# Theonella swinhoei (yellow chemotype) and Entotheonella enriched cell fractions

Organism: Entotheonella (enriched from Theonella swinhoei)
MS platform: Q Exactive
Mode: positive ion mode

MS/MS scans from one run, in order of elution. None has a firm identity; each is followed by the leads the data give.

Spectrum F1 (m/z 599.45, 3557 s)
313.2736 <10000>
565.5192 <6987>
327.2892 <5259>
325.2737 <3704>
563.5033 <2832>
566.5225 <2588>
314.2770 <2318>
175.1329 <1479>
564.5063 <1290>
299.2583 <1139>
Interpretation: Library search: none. No confident formula.

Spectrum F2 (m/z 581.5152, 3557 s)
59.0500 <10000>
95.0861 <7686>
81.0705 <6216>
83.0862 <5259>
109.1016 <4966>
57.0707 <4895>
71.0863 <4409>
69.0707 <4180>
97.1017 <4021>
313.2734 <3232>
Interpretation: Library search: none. No confident formula. Small ions: 109.1016 C8H13+, 97.1017 C7H13+, 95.0861 C7H11+, 83.0862 C6H11+, 81.0705 C6H9+, 71.0863 C5H11+, 69.0707 C5H9+, 59.0500 C3H7O+.

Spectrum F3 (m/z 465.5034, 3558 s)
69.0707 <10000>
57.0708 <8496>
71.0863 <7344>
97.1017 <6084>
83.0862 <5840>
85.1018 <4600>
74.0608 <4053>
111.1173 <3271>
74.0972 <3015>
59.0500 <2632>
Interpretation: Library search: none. No confident formula. Small ions: 111.1173 C8H15+, 97.1017 C7H13+, 85.1018 C6H13+, 83.0862 C6H11+, 74.0972 C4H12N+, 74.0608 C3H8NO+, 71.0863 C5H11+, 69.0707 C5H9+.

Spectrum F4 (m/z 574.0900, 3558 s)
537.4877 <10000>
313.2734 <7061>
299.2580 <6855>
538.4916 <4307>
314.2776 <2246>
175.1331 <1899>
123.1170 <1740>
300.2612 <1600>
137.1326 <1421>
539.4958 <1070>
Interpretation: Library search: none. No confident formula. Small ions: 137.1326 C10H17+, 123.1170 C9H15+.

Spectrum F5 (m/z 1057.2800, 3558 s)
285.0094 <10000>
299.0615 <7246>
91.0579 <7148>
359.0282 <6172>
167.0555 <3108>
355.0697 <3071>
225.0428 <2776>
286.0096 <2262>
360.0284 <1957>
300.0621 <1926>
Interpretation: Likely siloxane background ion. (p = 0.95)

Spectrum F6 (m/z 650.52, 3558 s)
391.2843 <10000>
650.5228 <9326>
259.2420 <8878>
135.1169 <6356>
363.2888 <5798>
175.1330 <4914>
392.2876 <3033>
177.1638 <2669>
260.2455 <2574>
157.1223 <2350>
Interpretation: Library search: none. No confident formula. Small ions: 135.1169 C10H15+.

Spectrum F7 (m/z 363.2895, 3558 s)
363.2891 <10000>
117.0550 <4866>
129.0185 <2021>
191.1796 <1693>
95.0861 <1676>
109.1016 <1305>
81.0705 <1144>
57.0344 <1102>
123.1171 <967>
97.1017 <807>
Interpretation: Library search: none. No confident formula. Small ions: 123.1171 C9H15+, 117.0550 C5H9O3+, 109.1016 C8H13+, 97.1017 C7H13+, 95.0861 C7H11+, 81.0705 C6H9+.

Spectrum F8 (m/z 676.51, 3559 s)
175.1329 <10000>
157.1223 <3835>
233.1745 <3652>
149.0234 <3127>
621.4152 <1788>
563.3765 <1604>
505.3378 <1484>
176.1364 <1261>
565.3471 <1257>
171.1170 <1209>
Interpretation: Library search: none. No confident formula. Small ions: 171.1170 C13H15+.
